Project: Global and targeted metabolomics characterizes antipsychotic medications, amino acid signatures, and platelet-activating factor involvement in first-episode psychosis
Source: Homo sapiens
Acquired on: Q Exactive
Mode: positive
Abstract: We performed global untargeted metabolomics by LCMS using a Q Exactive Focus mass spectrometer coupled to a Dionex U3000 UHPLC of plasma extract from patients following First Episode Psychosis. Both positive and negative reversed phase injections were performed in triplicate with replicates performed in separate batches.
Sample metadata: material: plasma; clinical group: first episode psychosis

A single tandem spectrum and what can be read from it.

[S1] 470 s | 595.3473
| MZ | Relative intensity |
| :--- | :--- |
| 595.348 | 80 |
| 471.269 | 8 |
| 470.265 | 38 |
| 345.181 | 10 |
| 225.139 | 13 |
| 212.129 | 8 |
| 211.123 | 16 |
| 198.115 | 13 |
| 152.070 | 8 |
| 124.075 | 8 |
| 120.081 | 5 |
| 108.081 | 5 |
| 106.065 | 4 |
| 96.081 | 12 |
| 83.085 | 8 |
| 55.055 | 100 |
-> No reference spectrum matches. No confident formula. Fragments with one fitting formula: 108.081 C7H10N+, 96.081 C6H10N+, 83.085 C6H11+, 55.055 C4H7+.
